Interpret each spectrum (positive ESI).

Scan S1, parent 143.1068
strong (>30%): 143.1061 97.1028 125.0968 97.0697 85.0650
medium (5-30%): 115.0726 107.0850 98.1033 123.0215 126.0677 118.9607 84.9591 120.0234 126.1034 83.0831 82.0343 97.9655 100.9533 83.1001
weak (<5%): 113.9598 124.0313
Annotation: The ion is C8H15O2+. Retention time: 50 s.

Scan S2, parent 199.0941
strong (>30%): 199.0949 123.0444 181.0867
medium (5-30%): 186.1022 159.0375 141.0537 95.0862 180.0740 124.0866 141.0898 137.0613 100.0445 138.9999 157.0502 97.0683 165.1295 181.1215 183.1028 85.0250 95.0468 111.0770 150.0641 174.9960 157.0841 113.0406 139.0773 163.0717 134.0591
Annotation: Tentative composition C8H16NaO4+. This ion alone may not settle the call. Retention time: 50 s.

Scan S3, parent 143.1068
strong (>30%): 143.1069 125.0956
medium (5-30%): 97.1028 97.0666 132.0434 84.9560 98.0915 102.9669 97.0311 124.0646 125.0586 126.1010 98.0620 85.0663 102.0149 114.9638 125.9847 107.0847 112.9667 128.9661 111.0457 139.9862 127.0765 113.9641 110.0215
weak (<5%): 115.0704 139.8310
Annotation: The ion is C8H15O2+. Retention time: 47 s.

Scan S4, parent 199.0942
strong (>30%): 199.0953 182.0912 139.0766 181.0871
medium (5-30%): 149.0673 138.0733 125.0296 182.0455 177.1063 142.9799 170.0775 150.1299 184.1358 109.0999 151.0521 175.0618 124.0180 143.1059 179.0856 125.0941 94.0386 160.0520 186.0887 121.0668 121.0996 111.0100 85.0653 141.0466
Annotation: Tentative composition C8H16NaO4+. This ion alone may not settle the call. Much of the strong signal is not assigned to this ion. Retention time: 48 s.

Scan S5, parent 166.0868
strong (>30%): 120.0808 [C8H10N+ (loss of CH2O2)] 166.0862 [C9H12NO2+ (precursor)]
medium (5-30%): 84.9617 121.0849 103.0515 142.0354 93.0752 149.9644 138.9859 149.1353 125.9841 131.0493 [C9H7O+ (loss of H2O + NH3)] 139.0784 105.0329 [C7H5O+ (loss of C2H7NO)] 148.9654 125.8536 143.0267 162.0047 150.0667 149.0552 124.0823 139.9815 163.0261 157.0755 107.0515 144.9958 125.0586 104.0551
Annotation: C9H12NO2+; most likely C9H11NO2 as [M+H]+. No structure assigned. Retention time: 47 s.
Candidates, with the chance of each: Cinnamic acid, O=C(O)C=Cc1ccccc1 as [M+NH4]+ 0.09; Phenylalanine, NC(Cc1ccccc1)C(=O)O as [M+H]+ 0.08; none of these 0.83

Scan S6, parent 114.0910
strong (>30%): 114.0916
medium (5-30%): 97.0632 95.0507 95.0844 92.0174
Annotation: The ion is C6H12NO+. This scan alone may not settle the call. Retention time: 51 s.

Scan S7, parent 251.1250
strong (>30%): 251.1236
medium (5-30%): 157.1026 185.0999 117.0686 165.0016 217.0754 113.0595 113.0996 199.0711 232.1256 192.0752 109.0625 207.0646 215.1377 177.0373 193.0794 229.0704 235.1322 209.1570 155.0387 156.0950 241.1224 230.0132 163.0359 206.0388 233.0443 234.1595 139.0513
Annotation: Tentative composition C12H20NaO4+. This scan alone may not settle the call. Retention time: 53 s.

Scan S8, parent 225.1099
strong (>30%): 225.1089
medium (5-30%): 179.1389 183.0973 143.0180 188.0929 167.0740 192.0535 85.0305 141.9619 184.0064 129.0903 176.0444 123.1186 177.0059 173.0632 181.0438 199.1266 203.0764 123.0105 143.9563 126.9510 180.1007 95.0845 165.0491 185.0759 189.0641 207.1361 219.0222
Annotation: Tentative composition C10H18NaO4+. This spectrum alone may not be enough to confirm it. Much of the strong signal is not assigned to this ion. Retention time: 47 s.

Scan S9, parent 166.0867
strong (>30%): 120.0805 [C8H10N+ (loss of CH2O2)] 166.0872 [C9H12NO2+ (precursor)]
medium (5-30%): 121.0847 125.9843 103.0555 131.0469 118.0474 149.0978 144.0441 107.0884 124.0879 109.0601 114.9723 92.0461 123.0786 126.9443 145.0292 146.9967 149.9662 154.0379 130.0202 135.0484 94.9779 134.0959 149.0236 84.9554 164.0353
weak (<5%): 131.0651
Annotation: C9H12NO2+; most likely C9H11NO2 as [M+H]+. No structure assigned. Retention time: 48 s.
Candidates, with the chance of each: Phenylalanine, NC(Cc1ccccc1)C(=O)O as [M+H]+ 0.09; Cinnamic acid, O=C(O)C=Cc1ccccc1 as [M+NH4]+ 0.07; none of these 0.84

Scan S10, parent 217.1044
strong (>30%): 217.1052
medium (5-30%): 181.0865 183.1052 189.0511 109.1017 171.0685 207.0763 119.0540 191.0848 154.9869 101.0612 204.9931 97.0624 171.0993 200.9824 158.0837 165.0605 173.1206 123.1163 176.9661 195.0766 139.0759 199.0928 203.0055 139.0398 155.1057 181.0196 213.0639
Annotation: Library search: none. Formula: undetermined. Precursor loses H2O to 199.0928, CH2O2 to 171.0993. Retention time: 49 s.

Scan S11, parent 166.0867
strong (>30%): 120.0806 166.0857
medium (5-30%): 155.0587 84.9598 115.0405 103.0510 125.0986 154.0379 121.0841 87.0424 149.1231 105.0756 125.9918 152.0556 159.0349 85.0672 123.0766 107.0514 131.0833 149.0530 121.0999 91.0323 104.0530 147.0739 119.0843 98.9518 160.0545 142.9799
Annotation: C9H12NO2+; most likely C9H11NO2 as [M+H]+. No structure assigned. Retention time: 50 s.

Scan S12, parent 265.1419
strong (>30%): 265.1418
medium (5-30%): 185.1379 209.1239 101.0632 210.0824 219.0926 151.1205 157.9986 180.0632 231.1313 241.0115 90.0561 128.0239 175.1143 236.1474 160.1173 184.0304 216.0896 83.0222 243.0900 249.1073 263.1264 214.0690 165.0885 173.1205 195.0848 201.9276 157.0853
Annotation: Tentative composition C15H21O4+. This spectrum alone may not be enough to confirm it. Much of the strong signal is not assigned to this ion. Retention time: 54 s.

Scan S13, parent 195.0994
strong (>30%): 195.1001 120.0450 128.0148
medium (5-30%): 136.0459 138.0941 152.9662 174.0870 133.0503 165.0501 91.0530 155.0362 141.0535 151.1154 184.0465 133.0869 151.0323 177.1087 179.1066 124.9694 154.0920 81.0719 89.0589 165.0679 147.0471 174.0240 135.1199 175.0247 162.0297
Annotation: Tentative composition C9H16NaO3+. This ion alone may not settle the call. Much of the strong signal is not assigned to this ion. Retention time: 53 s.

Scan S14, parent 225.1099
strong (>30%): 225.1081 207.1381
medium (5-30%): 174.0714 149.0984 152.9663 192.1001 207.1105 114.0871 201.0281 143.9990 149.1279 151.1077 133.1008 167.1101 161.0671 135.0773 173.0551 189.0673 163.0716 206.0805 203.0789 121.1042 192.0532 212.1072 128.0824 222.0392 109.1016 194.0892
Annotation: Tentative composition C10H18NaO4+. This spectrum alone may not be enough to confirm it. Much of the strong signal is not assigned to this ion. Retention time: 51 s.

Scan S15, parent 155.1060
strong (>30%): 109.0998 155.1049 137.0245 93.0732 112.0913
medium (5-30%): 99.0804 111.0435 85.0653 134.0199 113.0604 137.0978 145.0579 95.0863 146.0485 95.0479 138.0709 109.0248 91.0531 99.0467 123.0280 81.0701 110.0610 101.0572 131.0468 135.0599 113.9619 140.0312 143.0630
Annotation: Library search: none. Formula: undetermined. Precursor loses CH2O2 to 109.0998. Small ions: 113.0604 C6H9O2+, 110.0610 C6H8NO+, 95.0863 C7H11+, 85.0653 C5H9O+, 81.0701 C6H9+. Retention time: 54 s.

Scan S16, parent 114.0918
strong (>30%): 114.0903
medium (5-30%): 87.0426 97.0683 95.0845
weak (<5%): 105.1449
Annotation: The ion is C6H12NO+. This scan alone may not settle the call. Retention time: 47 s.

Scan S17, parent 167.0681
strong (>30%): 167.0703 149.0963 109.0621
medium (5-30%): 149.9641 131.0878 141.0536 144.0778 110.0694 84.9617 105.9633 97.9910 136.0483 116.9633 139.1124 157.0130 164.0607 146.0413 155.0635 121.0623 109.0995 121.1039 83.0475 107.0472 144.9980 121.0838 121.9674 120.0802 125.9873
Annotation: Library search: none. Formula: undetermined. Precursor loses CH2O2 to 121.0623, C2H4O2 to 107.0472. Retention time: 54 s.

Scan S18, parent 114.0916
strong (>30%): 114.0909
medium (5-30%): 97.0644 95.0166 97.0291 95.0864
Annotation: The ion is C6H12NO+. Retention time: 50 s.

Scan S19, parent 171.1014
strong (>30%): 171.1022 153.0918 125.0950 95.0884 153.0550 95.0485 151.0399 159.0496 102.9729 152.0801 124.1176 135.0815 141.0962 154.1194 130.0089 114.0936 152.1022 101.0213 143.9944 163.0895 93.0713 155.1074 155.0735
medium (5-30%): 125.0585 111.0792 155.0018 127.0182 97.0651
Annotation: The ion is C9H15O3+. Much of the strong signal is not assigned to this ion. Retention time: 50 s.

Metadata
Listed for the study as a whole: Homo sapiens, environmental samples
Mass spectrometer: maXis
Preparation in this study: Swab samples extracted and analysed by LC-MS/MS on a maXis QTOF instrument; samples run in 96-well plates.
Material: house floor surface
Project: Amazon skin and environmental samples
